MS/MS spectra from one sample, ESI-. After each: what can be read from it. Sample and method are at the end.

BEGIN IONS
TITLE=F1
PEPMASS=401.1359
59.0125 36
212.0736 5
226.0374 5
239.0449 4 C10H9NO6-•
240.0514 6 C10H10NO6-
241.0612 5 C13H9N2O3-
255.0771 11 C14H11N2O3-
267.0409 12
267.0772 7 C15H11N2O3-
281.0932 5 C16H13N2O3-
282.0644 4 C15H10N2O4-•
283.0723 9 C15H11N2O4-
295.0720 7 C16H11N2O4-
309.0880 14 C17H13N2O4- loss of C3H8O3
315.0989 5 C16H15N2O5- loss of C4H6O2
337.0831 9 C18H13N2O5- loss of C2H8O2
369.1089 31 C19H17N2O6- loss of CH4O
401.1351 100 precursor
END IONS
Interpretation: Likely formula C20H22N2O7 ([M-H]-, ion C20H21N2O7-). Estimated probability 0.86. CE 27.5.

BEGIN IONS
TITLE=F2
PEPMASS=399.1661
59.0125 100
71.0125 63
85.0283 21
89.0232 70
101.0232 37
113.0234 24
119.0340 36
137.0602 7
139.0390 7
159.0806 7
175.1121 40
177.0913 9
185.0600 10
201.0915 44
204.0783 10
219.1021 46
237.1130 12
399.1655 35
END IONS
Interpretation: Ranked ion formulas (unconfirmed): C20H23N4O5- 0.17. CE 27.5.

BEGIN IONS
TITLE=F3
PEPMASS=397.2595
57.0332 1
59.0124 3
70.0512 1
70.0551 1
71.0126 1
89.0232 1
125.0961 1
165.1279 5 C11H17O-
181.1225 1
191.1436 1
247.2068 2
273.1856 3
291.1967 58 C18H27O3-
292.1998 6
305.2124 4 C19H29O3- loss of C3H8O3
308.1989 2
323.2227 100 C19H31O4- loss of C3H6O2
324.2260 11
END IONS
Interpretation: Ion formula probably C22H37O6-. Estimated probability 0.77. CE 27.5.

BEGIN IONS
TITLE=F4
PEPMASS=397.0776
121.0282 12
125.0237 17 C6H5O3-
137.0231 12
149.0235 10
163.0394 10 C9H7O3-
165.0185 16
167.0346 13 C8H7O4-
191.0345 13 C10H7O4-
205.0506 24 C11H9O4-
206.0214 11
219.0294 18 C11H7O5-
231.0296 10 C12H7O5-
233.0454 18 C12H9O5-
235.0244 10 C11H7O6-
249.0401 26 C12H9O6-
277.0353 100 C13H9O7-
307.0465 38 C14H11O8- loss of C3H6O3
397.0774 72 precursor
END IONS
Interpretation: Likely formula C17H18O11 ([M-H]-, ion C17H17O11-). Estimated probability 0.79. CE 27.5.

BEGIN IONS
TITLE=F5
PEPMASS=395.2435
59.0124 2
71.0124 1
275.0202 1
277.2171 100 C18H29O2-
278.2206 11
395.2404 2 precursor
END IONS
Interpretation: Ion formula probably C22H35O6-. Estimated probability 0.78. CE 27.5.

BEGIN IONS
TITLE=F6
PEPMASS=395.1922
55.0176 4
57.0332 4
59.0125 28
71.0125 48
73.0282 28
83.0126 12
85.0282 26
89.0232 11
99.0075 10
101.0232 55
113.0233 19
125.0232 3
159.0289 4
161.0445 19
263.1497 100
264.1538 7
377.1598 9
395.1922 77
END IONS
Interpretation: Ranked ion formulas (unconfirmed): C18H27N4O6- 0.35. Losses from the precursor: C5H8O4 to 263.1497. CE 27.5.

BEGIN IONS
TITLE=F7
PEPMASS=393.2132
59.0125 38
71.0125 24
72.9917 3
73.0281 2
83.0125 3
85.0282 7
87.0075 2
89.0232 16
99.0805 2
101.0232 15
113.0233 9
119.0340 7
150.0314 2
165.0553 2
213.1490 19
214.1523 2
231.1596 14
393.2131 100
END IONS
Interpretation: Ranked ion formulas (unconfirmed): C19H29N4O5- 0.60. If right, neutral C19H30N4O5, [M-H]-. Under C19H29N4O5-: fragment formulas: 213.1490 C12H21O3-, 165.0553 C9H9O3-, 150.0314 C6H4N3O2-. CE 27.5.

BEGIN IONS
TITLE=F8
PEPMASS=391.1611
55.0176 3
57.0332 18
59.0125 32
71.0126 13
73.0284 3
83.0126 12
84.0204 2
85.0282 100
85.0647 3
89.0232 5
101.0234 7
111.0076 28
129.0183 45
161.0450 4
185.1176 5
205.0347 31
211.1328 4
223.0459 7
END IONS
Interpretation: Ranked ion formulas (unconfirmed): C18H23N4O6- 0.09. CE 27.5.

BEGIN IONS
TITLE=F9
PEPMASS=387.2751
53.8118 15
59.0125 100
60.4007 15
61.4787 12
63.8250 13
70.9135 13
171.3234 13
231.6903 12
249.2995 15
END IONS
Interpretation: Ion formula probably C21H39O6-. Some main peaks are unassigned, so the spectrum may be mixed. CE 27.5.

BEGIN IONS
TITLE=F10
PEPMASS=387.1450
59.0124 20
138.0314 12
153.0548 22
159.0445 17 C10H7O2-
160.0522 22
177.0549 100
178.0630 29 C10H10O3-•
187.0396 14 C11H7O3-
188.0474 12 C11H8O3-•
191.0706 30
203.0709 90 C12H11O3-
206.0576 19
210.0528 12 C10H10O5-•
221.0815 88 C12H13O4-
224.0686 27 C11H12O5-•
357.1343 11 C20H21O6- loss of CH2O
369.1349 25 C21H21O6- loss of H2O
387.1451 29 precursor
END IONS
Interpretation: Likely formula C21H24O7 ([M-H]-, ion C21H23O7-). Estimated probability 0.99. CE 27.5.

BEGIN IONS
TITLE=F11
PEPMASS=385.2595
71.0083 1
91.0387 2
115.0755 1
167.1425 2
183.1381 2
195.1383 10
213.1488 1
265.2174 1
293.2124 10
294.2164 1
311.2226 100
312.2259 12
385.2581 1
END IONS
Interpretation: Ranked ion formulas (unconfirmed): C21H37O6- 0.79. Under C21H37O6-: fragment formulas: 311.2226 C18H31O4-, 293.2124 C18H29O3-. CE 27.5.

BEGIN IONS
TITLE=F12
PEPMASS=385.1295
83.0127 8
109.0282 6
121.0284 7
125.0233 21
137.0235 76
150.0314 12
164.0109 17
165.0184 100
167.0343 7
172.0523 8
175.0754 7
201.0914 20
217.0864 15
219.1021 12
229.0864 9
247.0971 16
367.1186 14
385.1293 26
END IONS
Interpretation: Ranked ion formulas (unconfirmed): C22H17N4O3- 0.22; C14H21N6O5S- 0.08. Small ions: 150.0314 C6H4N3O2-. CE 27.5.

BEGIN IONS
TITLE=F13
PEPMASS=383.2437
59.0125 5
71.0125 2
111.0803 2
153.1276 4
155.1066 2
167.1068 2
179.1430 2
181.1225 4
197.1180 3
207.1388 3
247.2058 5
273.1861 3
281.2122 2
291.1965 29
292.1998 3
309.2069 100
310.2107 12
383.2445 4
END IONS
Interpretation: Ranked ion formulas (unconfirmed): C21H35O6- 0.81. If right, neutral C21H36O6, [M-H]-. Under C21H35O6-: fragment formulas: 309.2069 C18H29O4-, 291.1965 C18H27O3-. CE 27.5.

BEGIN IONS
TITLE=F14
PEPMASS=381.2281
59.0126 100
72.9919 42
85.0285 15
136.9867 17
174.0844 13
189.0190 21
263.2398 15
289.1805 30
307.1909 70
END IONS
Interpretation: Ion formula probably C21H33O6-. CE 27.5.

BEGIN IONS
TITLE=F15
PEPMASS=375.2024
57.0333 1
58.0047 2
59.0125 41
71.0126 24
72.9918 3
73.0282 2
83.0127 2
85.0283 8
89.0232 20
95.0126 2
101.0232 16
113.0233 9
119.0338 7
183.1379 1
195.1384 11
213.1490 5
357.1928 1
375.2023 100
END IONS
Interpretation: Ranked ion formulas (unconfirmed): C19H27N4O4- 0.41. CE 27.5.

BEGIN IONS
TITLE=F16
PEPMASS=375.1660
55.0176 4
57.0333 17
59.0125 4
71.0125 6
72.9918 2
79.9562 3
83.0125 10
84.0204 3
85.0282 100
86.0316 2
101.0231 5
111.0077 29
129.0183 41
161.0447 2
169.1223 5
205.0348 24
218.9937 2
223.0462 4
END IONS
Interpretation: Likely formula C17H28O9 ([M-H]-, ion C17H27O9-). CE 27.5.

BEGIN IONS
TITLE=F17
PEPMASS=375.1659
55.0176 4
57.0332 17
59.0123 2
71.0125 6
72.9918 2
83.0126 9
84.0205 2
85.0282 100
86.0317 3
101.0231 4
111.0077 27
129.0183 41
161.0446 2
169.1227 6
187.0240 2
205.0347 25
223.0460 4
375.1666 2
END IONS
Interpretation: Likely formula C17H28O9 ([M-H]-, ion C17H27O9-). CE 27.5.

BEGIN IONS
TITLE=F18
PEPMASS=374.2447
59.0125 1
101.0596 1
124.0754 1
232.1088 10 C12H14N3O2-
233.1129 1
289.1784 2
290.1874 3 C16H24N3O2- loss of C5H8O
316.1671 1 C17H22N3O3- loss of C4H10
358.2138 1 C20H28N3O3- loss of CH4
374.2447 100 precursor
END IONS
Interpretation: [M-H]- of C21H33N3O3; best candidate, uncertain: CC(C)(C)C(=O)Nc1cc(NC(=O)C(C)(C)C)cc(NC(=O)C(C)(C)C)c1. Class: Benzene and substituted derivatives. Estimated probability 0.65. CE 27.5.
Possible structures for C21H33N3O3 [M-H]- (probability): CC(C)(C)C(=O)Nc1cc(NC(=O)C(C)(C)C)cc(NC(=O)C(C)(C)C)c1 0.65; CC(C)(C)C(=O)Nc1ccc(NC(=O)C(C)(C)C)c(NC(=O)C(C)(C)C)c1 0.03; none of these 0.32

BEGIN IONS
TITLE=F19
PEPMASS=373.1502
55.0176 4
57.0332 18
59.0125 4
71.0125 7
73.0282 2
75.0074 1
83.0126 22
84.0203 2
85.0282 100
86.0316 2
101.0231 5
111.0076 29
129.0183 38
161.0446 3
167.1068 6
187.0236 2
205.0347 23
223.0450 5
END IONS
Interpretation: Likely formula C17H26O9 ([M-H]-, ion C17H25O9-). CE 27.5.

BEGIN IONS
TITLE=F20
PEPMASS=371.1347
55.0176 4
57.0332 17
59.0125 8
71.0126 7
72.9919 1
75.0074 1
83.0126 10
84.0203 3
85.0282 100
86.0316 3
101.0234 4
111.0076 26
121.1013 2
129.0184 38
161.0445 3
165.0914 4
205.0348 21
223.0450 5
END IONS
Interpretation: Likely formula C17H24O9 ([M-H]-, ion C17H23O9-). CE 27.5.

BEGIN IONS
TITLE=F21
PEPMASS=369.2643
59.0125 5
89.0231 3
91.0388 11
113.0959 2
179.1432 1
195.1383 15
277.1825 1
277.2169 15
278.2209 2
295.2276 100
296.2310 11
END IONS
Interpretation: Ranked ion formulas (unconfirmed): C21H37O5- 0.82. Under C21H37O5-: fragments: 295.2276 C18H31O3-, 277.2169 C18H29O2-. CE 27.5.

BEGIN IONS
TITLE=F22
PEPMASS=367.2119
59.0125 6
71.0124 1
89.0231 3
91.0389 13
179.1433 1
195.1384 11 C12H19O2-
223.1331 5
256.1315 2
262.1181 2
275.2015 7 C18H27O2- loss of C2H4O4
277.2172 2
293.2122 100 C18H29O3- loss of C2H2O3
294.2155 10
295.2277 13 C18H31O3- loss of C2O3
296.2285 1
331.1891 2
END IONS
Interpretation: Ion formula probably C20H31O6-. Estimated probability 0.66. CE 27.5.

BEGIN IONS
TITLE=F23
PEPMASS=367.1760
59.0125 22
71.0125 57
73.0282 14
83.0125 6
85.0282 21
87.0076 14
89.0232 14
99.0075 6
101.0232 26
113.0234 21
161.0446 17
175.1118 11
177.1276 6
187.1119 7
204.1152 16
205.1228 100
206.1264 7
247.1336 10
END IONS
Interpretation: Likely formula C19H28O7 ([M-H]-, ion C19H27O7-). CE 27.5.

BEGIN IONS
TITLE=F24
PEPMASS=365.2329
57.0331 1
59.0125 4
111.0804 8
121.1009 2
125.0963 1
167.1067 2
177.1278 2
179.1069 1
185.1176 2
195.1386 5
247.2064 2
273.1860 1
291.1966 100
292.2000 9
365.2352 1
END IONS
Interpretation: Ranked ion formulas (unconfirmed): C21H33O5- 0.75. If right, neutral C21H34O5, [M-H]-. Under C21H33O5-: fragments: 291.1966 C18H27O3-, 195.1386 C12H19O2-. CE 27.5.

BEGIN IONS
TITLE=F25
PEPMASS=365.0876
59.0124 2
85.0283 2
145.0287 1
158.0364 16
159.0443 5
171.0442 2
173.0241 1
201.0550 3
202.0265 100 C11H6O4-•
203.0315 9
213.0553 2
231.0653 1
245.0454 1
275.0562 2
365.0874 53 precursor
END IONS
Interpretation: [M-H]- of C17H18O9; a weak lead is O=C(O)c1cc(OC2OC(CO)C(O)C(O)C2O)c2ccccc2c1O or something close to it. Class: Organooxygen compounds. Estimated probability 0.70. CE 27.5.
Possible structures for C17H18O9 [M-H]- (probability): O=C(O)c1cc(OC2OC(CO)C(O)C(O)C2O)c2ccccc2c1O 0.39; none of these 0.61

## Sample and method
Study organism: Bombax ceiba
Acquired on: Q Exactive
Project: Reference metabolome of Bombax ceiba, several tissues, redundant spectra removed
